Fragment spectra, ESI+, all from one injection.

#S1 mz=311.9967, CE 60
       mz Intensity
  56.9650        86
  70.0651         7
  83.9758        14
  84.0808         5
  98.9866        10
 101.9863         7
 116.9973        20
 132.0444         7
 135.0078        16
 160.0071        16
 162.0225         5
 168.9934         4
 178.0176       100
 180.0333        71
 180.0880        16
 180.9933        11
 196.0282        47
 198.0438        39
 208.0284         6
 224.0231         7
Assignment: Fragments with one fitting formula: 84.0808 C5H10N+, 70.0651 C4H8N+. Formula: undetermined. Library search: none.

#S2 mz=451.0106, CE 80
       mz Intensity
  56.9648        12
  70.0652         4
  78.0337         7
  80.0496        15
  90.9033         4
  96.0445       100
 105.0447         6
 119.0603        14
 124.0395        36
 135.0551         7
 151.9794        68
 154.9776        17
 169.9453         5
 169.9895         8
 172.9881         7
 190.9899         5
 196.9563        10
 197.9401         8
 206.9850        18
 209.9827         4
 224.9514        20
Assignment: Probably not a sample metabolite as such: iron adduct ion, FeC13H19N2O10S+.

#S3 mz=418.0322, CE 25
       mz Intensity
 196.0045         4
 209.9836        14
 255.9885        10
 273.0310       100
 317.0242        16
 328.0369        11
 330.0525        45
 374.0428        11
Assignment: Mass differences fit CO2 to 374.0428. Ranked ion formulas (unconfirmed): C15H11F3N3O6S+ 0.20. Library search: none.

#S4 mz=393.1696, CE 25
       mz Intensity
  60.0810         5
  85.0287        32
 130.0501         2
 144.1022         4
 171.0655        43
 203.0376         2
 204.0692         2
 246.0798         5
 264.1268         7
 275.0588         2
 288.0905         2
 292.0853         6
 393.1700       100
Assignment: C16H29N2O7S+; most likely C16H28N2O7S as [M+H]+. No structure assigned. Class: Carboxylic acids and derivatives.
Peak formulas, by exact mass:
  m/z 60.0810 C3H10N+
  m/z 85.0287 C4H5O2+
  m/z 130.0501 C5H8NO3+
  m/z 144.1022 C7H14NO2+
  m/z 171.0655 C8H11O4+
  m/z 203.0376 C8H11O4S+
  m/z 204.0692 C8H14NO3S+
  m/z 246.0798 C10H16NO4S+
  m/z 264.1268 C11H22NO4S+
  m/z 275.0588 C11H15O6S+
  m/z 288.0905 C12H18NO5S+
  m/z 292.0853 C11H18NO6S+
  m/z 393.1700 C16H29N2O7S+ (precursor)
Structure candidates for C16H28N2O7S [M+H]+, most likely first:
  CC(=O)NC(CSC(C)CC(=O)OC(CC(=O)[O-])C[N+](C)(C)C)C(=O)O (in silico): 15%
  CC(=O)NC(CSCC(C)C(=O)OC(CC(=O)[O-])C[N+](C)(C)C)C(=O)O (in silico): 4%
  none of these: 81%

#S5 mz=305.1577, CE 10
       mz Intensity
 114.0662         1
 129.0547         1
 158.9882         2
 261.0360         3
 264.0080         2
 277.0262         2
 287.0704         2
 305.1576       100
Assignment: Ion formula probably C12H26NaO7+. This scan alone may not settle the call.

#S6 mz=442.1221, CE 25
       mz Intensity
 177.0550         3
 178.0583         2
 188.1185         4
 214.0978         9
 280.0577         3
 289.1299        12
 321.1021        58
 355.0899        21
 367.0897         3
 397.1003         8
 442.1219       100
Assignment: Mass differences fit CH3NO to 397.1003. Formula: undetermined. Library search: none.

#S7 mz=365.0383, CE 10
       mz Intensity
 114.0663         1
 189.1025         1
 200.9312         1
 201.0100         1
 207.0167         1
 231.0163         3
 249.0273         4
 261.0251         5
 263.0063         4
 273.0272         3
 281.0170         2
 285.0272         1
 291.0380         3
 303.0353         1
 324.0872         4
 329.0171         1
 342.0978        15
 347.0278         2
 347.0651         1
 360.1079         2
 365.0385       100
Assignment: Mass differences fit H2O to 347.0278, C2H2O3 to 291.0380. Fragments with one fitting formula: 114.0663 C4H8N3O+. Formula: undetermined. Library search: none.

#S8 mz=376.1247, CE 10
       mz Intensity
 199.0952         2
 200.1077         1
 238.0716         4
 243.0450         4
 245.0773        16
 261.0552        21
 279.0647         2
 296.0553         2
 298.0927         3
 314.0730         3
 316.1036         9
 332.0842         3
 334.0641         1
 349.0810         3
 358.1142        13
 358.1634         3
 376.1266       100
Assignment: Ion formula probably C15H22NO10+. This scan alone may not settle the call.

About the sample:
Species named by the depositors: Homo sapiens
Title: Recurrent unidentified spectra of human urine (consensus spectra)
